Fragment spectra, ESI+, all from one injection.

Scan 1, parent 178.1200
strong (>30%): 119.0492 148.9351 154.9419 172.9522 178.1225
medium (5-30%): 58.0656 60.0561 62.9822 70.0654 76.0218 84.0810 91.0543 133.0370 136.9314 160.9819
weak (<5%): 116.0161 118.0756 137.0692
Fragments with one fitting formula: 84.0810 C5H10N+, 70.0654 C4H8N+, 58.0656 C3H8N+. It comes off at 16 s.

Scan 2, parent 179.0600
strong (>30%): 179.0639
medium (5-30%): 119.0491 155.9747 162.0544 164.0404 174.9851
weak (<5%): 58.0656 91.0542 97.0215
Fragments with one fitting formula: 58.0656 C3H8N+. It comes off at 156 s.

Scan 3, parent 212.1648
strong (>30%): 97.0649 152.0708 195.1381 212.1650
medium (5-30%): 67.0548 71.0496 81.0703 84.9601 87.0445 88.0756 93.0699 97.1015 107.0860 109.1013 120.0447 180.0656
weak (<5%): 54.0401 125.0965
Ion formula probably C12H22NO2+. (p = 0.66). It comes off at 170 s.
Fragment ions: 212.1650 precursor; 195.1381 C12H19O2+ loss of NH3; 125.0965 C8H13O+ loss of C4H9NO; 109.1013 C8H13+; 107.0860 C8H11+; 97.1015 C7H13+; 97.0649 C6H9O+; 93.0699 C7H9+; 88.0756 C4H10NO+; 87.0445 C4H7O2+; 81.0703 C6H9+; 71.0496 C4H7O+; 67.0548 C5H7+

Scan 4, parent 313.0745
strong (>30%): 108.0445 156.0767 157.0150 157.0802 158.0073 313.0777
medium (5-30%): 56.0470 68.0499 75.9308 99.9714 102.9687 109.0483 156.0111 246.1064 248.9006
Fragments with one fitting formula: 156.0767 C6H10N3O2+, 108.0445 C6H6NO+, 68.0499 C4H6N+. It comes off at 219 s.

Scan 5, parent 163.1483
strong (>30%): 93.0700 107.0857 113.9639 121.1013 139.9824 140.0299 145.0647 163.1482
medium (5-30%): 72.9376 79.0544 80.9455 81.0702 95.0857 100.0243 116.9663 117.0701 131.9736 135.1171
Composition C12H19+; not identified further. Possibly formed in the source. It comes off at 241 s.

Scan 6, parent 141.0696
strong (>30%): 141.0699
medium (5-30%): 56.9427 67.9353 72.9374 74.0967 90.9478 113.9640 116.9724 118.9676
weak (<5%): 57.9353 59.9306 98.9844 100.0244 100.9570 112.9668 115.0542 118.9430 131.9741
Ion formula probably C11H9+. This spectrum alone may not be enough to confirm it. It comes off at 249 s.

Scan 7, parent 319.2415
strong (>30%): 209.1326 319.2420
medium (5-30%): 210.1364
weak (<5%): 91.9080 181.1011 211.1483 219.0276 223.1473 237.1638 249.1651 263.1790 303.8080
Ion formula probably C24H31+. (p = 0.69). It comes off at 250 s.
Fragment ions: 319.2420 precursor; 237.1638 C18H21+ loss of C6H10; 211.1483 C16H19+; 209.1326 C16H17+

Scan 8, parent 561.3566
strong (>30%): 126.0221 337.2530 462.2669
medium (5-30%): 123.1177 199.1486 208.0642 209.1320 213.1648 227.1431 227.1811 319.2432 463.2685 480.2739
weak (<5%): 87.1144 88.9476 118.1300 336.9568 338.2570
Ion C28H53N2O7S+, likely [M+NH4]+ of C28H49NO7S; structure open. Likely class: Steroids and steroid derivatives. (p = 0.79). It comes off at 250 s.
Candidates for C28H49NO7S [M+NH4]+, with the chance of each: CCOC1CCC2(C)C(C1)CC(O)C1C2CC(O)C2(C)C(C(C)CCC(=O)NCCS(=O)(=O)O)CCC12 (in silico) 7%; CCOC1CC2CC(O)CCC2(C)C2CC(O)C3(C)C(C(C)CCC(=O)NCCS(=O)(=O)O)CCC3C12 (in silico) 6%; something else 87%
Fragment ions: 462.2669 C26H40NO4S+ loss of C2H13NO3; 337.2530 C16H37N2O3S+; 227.1431 C16H19O+; 213.1648 C16H21+; 208.0642 C7H14NO4S+; 199.1486 C15H19+; 126.0221 C2H8NO3S+; 123.1177 C9H15+

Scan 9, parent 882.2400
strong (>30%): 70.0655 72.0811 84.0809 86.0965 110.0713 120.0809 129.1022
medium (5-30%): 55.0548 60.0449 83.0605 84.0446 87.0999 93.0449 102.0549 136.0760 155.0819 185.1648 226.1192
Fragments with one fitting formula: 155.0819 C7H11N2O2+, 136.0760 C8H10NO+, 129.1022 C6H13N2O+, 120.0809 C8H10N+, 110.0713 C5H8N3+, 102.0549 C4H8NO2+, 93.0449 C5H5N2+, 86.0965 C5H12N+, 84.0809 C5H10N+, 84.0446 C4H6NO+, 83.0605 C4H7N2+, 72.0811 C4H10N+, 70.0655 C4H8N+, 60.0449 C2H6NO+. Possible markers: 120.0809 (phenylalanine immonium), 110.0713 (histidine immonium), 86.0965 (leucine or isoleucine immonium). It comes off at 266 s.

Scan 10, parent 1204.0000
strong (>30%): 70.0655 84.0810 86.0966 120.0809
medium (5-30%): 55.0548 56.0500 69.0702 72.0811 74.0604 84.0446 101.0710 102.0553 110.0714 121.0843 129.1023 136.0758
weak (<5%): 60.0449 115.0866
Fragments with one fitting formula: 136.0758 C8H10NO+, 129.1023 C6H13N2O+, 120.0809 C8H10N+, 110.0714 C5H8N3+, 102.0553 C4H8NO2+, 101.0710 C4H9N2O+, 86.0966 C5H12N+, 84.0810 C5H10N+, 84.0446 C4H6NO+, 74.0604 C3H8NO+, 72.0811 C4H10N+, 70.0655 C4H8N+, 69.0702 C5H9+, 56.0500 C3H6N+, 55.0548 C4H7+. Possible markers: 120.0809 (phenylalanine immonium), 110.0714 (histidine immonium), 86.0966 (leucine or isoleucine immonium). It comes off at 272 s.

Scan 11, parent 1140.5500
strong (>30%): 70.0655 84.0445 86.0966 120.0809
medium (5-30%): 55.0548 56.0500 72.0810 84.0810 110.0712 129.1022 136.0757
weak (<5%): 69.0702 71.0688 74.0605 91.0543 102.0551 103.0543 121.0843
Fragments with one fitting formula: 136.0757 C8H10NO+, 129.1022 C6H13N2O+, 120.0809 C8H10N+, 110.0712 C5H8N3+, 86.0966 C5H12N+, 84.0810 C5H10N+, 84.0445 C4H6NO+, 72.0810 C4H10N+, 70.0655 C4H8N+, 56.0500 C3H6N+, 55.0548 C4H7+. Possible markers: 120.0809 (phenylalanine immonium), 110.0712 (histidine immonium), 86.0966 (leucine or isoleucine immonium). It comes off at 277 s.

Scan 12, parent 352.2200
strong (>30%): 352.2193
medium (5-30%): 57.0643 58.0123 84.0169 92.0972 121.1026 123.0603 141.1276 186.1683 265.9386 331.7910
Ion formula probably C20H31O5+. What was isolated is the M+1 isotope of that ion. It comes off at 294 s.

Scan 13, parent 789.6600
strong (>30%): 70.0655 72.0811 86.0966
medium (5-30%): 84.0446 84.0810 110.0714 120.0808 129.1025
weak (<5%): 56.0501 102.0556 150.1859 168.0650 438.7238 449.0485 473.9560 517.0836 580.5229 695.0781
Fragments with one fitting formula: 129.1025 C6H13N2O+, 120.0808 C8H10N+, 110.0714 C5H8N3+, 86.0966 C5H12N+, 84.0810 C5H10N+, 84.0446 C4H6NO+, 72.0811 C4H10N+, 70.0655 C4H8N+. Possible markers: 120.0808 (phenylalanine immonium), 110.0714 (histidine immonium), 86.0966 (leucine or isoleucine immonium). It comes off at 319 s.

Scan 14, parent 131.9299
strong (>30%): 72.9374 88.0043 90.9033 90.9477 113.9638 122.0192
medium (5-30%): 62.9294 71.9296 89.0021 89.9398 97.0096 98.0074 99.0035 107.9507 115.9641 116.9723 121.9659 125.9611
Likely iron adduct ion: FeC2H3NCl+. (p = 0.97). It comes off at 335 s.

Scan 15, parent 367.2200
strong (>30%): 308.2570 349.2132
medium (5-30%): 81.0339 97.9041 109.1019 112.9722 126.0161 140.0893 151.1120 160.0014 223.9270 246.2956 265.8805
Fragments with one fitting formula: 151.1120 C10H15O+, 81.0339 C5H5O+. It comes off at 392 s.

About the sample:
Species: Mus musculus
Mass spectrometer: Q Exactive
Study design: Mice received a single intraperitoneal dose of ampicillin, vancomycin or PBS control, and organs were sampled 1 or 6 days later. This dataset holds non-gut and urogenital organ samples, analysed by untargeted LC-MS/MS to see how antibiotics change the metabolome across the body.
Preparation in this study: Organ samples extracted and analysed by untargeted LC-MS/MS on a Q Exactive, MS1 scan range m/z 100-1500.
Sample metadata: sex: female
Data set: ABX 3D Mouse Plates 22-28
MassIVE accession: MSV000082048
